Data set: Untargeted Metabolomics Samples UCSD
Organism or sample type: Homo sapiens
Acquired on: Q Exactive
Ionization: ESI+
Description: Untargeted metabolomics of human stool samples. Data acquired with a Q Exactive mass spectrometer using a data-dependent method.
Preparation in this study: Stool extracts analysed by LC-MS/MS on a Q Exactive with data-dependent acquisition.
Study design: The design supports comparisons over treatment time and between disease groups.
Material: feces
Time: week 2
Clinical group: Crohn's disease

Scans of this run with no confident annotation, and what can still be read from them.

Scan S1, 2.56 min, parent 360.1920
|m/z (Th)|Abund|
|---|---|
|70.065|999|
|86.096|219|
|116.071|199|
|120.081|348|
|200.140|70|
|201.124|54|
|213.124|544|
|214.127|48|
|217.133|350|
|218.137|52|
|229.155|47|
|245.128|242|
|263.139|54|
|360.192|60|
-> Fragment formulas: 245.128 C14H17N2O2+, 217.133 C13H17N2O+, 213.124 C10H17N2O3+, 120.081 C8H10N+, 86.096 C5H12N+, 70.065 C4H8N+. Likely Phe-Pro-Pro, NC(Cc1ccccc1)C(=O)N1CCCC1C(=O)N1CCCC1C(=O)O or a close isomer (C19H25N3O4, [M+H]+).
Ranked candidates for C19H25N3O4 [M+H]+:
  0.73 Phe-Pro-Pro, NC(Cc1ccccc1)C(=O)N1CCCC1C(=O)N1CCCC1C(=O)O
  0.27 something else

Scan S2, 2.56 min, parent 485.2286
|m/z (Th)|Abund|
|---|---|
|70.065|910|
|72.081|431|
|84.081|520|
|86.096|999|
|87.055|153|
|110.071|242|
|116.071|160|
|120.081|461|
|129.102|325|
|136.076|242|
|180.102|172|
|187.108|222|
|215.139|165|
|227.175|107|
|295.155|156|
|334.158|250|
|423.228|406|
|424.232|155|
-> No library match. Formula candidates: C26H33N2O7+ (score 0.68, explains 92%). Under C26H33N2O7+: assigned ions: 86.096 C5H12N+, 70.065 C4H8N+.

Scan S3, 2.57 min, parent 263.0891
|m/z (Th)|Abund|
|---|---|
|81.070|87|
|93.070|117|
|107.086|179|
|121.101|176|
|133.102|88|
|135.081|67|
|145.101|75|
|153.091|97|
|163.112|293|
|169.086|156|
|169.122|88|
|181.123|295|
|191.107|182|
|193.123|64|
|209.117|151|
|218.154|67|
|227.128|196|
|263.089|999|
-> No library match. No confident formula. Low-mass fragments fit 163.112 C11H15O+, 135.081 C9H11O+, 133.102 C10H13+, 121.101 C9H13+, 107.086 C8H11+, 93.070 C7H9+, 81.070 C6H9+.

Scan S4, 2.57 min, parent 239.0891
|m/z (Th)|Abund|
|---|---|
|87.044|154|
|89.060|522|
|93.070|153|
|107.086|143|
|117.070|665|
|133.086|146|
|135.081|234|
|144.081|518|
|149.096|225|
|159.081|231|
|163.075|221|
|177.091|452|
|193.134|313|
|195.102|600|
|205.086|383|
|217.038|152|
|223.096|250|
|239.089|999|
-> Best ion formula, uncertain: C10H16NaO5+. This ion alone may not settle the call.

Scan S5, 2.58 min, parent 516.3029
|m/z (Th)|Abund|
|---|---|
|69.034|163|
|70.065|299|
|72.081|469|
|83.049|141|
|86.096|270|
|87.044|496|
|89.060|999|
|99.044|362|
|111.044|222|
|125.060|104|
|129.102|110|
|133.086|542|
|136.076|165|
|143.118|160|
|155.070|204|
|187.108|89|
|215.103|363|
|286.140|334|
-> Fragment formulas: 133.086 C6H13O3+, 89.060 C4H9O2+. Best ion formula, uncertain: C22H46NO12+.

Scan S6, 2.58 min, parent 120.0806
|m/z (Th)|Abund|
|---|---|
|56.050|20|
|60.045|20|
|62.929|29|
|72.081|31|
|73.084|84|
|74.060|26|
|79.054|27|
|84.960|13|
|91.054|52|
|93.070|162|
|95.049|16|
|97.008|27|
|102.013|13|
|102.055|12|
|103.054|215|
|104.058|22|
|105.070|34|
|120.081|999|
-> Best ion formula, uncertain: C8H10N+. A better scan would help confirm this.

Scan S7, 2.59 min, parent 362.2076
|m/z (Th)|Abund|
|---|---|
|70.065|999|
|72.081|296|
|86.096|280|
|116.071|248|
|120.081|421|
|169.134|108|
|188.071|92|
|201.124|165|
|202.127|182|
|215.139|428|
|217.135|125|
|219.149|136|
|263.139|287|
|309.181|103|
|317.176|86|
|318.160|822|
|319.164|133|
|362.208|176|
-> Main product ions: 263.139 C14H19N2O3+, 215.139 C10H19N2O3+, 120.081 C8H10N+, 86.096 C5H12N+, 72.081 C4H10N+, 70.065 C4H8N+. Ion C19H28N3O4+, likely [M+H]+ of C19H27N3O4; structure open.
Ranked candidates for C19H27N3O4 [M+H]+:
  0.09 Pro-Phe-Val, CC(C)C(NC(=O)C(Cc1ccccc1)NC(=O)C1CCCN1)C(=O)O
  0.03 Phe-Pro-Val, CC(C)C(NC(=O)C1CCCN1C(=O)C(N)Cc1ccccc1)C(=O)O
  0.88 something else

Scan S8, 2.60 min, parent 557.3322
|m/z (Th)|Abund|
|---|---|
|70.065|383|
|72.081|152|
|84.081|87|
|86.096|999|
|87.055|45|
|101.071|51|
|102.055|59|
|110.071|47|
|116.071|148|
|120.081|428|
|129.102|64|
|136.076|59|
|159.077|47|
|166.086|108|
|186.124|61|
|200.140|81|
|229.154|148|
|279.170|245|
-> Peaks explained: 120.081 C8H10N+, 86.096 C5H12N+. Best ion formula, uncertain: C30H45N4O6+.
Ranked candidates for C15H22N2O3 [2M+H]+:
  0.30 H-Leu-Phe-OH, CC(C)CC(N)C(=O)NC(Cc1ccccc1)C(=O)O
  0.12 H-Phe-Leu-OH, CC(C)CC(NC(=O)C(N)Cc1ccccc1)C(=O)O
  0.08 H-Ile-Phe, CCC(C)C(N)C(=O)NC(Cc1ccccc1)C(=O)O
  0.07 Phenylalanylisoleucine, CCC(C)C(NC(=O)C(N)Cc1ccccc1)C(=O)O
  0.43 something else

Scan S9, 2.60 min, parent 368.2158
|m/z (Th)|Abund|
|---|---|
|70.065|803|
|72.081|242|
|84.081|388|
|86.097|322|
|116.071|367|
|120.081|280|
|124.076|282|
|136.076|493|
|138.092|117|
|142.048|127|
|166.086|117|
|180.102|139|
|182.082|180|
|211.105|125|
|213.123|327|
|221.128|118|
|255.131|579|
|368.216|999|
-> Best ion formula, uncertain: C16H31N3NaO5+. A better scan would help confirm this.

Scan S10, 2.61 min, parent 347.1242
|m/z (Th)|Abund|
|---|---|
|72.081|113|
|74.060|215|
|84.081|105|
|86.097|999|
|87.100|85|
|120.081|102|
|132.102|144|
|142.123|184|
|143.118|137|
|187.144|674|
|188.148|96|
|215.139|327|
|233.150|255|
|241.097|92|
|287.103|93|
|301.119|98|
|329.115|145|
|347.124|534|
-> Best ion formula, uncertain: C17H19N2O6+. A better scan would help confirm this.

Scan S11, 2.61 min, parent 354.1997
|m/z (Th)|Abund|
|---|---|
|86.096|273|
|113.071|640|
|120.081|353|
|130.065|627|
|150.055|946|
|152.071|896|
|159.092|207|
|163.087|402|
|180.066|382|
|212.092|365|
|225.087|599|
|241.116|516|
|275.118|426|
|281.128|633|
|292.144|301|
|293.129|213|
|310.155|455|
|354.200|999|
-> [M+Na]+ of C15H29N3O5; a weak lead is Ser-Ile-Leu, CCC(C)C(NC(=O)C(N)CO)C(=O)NC(CC(C)C)C(=O)O or something close to it. This ion alone may not settle the call.

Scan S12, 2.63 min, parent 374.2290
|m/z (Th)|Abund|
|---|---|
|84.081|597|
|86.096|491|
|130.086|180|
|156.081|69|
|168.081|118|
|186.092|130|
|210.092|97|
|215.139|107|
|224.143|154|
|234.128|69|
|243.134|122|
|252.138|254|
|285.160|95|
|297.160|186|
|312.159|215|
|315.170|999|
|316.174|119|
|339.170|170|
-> Fragments: 86.096 C5H12N+, 84.081 C5H10N+. Ion C17H32N3O6+, likely [M+H]+ of C17H31N3O6; structure open.

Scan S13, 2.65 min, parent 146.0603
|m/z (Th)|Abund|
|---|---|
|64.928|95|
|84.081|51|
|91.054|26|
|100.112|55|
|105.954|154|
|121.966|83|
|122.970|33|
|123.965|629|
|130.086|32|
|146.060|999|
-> Best ion formula, uncertain: C9H8NO+.

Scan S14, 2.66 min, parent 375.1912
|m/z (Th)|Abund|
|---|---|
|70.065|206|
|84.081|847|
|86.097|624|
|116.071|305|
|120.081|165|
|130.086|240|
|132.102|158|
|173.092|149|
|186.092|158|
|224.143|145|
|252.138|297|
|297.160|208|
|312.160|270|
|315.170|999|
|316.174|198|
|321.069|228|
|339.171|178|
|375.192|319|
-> Ion C20H27N2O5+, likely [M+H]+ of C20H26N2O5; structure open. A better scan would help confirm this.

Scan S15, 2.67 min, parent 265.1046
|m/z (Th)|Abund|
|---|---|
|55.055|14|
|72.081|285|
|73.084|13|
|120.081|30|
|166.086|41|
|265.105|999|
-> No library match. No confident formula. Low-mass fragments fit 120.081 C8H10N+, 72.081 C4H10N+, 55.055 C4H7+.

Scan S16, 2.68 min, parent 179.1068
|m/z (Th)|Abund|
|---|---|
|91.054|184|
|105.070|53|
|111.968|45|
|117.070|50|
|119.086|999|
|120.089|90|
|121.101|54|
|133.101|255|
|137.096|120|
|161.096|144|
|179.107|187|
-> Fragment formulas: 133.101 C10H13+, 119.086 C9H11+. Ion C11H15O2+, likely [M+H]+ of C11H14O2; structure open.

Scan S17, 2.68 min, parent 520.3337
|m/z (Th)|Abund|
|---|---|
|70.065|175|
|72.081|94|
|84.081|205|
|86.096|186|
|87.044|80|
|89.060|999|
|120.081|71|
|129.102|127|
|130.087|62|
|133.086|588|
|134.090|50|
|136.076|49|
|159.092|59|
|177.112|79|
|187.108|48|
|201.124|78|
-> Peaks explained: 133.086 C6H13O3+, 89.060 C4H9O2+. Best ion formula, uncertain: C22H50NO12+.

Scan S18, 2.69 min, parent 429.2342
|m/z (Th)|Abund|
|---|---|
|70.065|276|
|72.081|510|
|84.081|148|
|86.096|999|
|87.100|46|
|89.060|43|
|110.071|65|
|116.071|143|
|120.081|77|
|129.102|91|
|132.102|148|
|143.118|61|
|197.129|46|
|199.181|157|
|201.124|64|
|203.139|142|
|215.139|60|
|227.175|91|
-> Best ion formula, uncertain: C19H33N4O7+.

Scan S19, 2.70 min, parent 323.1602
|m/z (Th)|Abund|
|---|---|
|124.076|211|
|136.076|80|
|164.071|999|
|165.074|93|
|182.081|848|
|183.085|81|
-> Assigned ions: 182.081 C9H12NO3+, 164.071 C9H10NO2+, 136.076 C8H10NO+, 124.076 C7H10NO+. Best ion formula, uncertain: C16H23N2O5+.

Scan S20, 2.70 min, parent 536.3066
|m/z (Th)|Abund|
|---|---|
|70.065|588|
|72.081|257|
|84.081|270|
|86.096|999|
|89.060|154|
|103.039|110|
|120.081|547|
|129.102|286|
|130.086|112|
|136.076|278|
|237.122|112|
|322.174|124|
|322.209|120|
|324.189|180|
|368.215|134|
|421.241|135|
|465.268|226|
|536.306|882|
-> Ion C26H42N5O7+, likely [M+H]+ of C26H41N5O7; structure open. A better scan would help confirm this.

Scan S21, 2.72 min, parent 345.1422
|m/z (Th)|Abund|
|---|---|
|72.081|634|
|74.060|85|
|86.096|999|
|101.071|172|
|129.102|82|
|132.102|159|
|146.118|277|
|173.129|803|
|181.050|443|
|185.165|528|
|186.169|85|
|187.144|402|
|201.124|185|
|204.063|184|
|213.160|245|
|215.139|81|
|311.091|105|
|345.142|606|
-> Best ion formula, uncertain: C16H22N2NaO5+. This ion alone may not settle the call.

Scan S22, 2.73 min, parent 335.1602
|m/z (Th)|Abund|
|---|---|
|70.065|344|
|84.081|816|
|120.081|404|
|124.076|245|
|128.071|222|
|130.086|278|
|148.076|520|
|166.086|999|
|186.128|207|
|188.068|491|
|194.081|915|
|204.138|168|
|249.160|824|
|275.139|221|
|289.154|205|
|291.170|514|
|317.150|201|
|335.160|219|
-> Ion C17H23N2O5+, likely [M+H]+ of C17H22N2O5; structure open. A better scan would help confirm this.

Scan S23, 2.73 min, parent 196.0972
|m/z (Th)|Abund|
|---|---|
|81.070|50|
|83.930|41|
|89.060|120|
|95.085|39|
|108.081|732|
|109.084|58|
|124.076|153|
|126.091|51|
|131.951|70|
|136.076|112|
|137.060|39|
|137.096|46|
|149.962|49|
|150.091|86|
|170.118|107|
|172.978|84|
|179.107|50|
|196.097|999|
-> Fragment formulas: 124.076 C7H10NO+, 108.081 C7H10N+. Ion C10H14NO3+, likely [M+H]+ of C10H13NO3; structure open.

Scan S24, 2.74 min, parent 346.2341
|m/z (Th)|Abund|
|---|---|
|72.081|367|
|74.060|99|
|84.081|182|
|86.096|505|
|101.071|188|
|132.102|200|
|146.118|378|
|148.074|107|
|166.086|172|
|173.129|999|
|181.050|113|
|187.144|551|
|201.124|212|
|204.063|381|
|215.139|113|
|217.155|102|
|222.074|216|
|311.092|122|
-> Ion C16H32N3O5+, likely [M+H]+ of C16H31N3O5; structure open. A better scan would help confirm this.

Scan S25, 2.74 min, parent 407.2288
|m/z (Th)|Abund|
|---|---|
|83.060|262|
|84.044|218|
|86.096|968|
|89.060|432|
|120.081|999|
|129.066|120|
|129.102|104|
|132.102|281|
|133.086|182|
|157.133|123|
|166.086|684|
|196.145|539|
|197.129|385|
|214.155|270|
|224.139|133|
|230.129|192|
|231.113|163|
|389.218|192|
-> Assigned ions: 120.081 C8H10N+, 86.096 C5H12N+. [M+H]+ of C20H30N4O5; a weak lead is Gln-Leu-Phe, CC(C)CC(NC(=O)C(N)CCC(N)=O)C(=O)NC(Cc1ccccc1)C(=O)O or something close to it.
Ranked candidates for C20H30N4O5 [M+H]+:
  0.21 Gln-Leu-Phe, CC(C)CC(NC(=O)C(N)CCC(N)=O)C(=O)NC(Cc1ccccc1)C(=O)O
  0.07 Gln-Ile-Phe, CCC(C)C(NC(=O)C(N)CCC(N)=O)C(=O)NC(Cc1ccccc1)C(=O)O
  0.72 something else
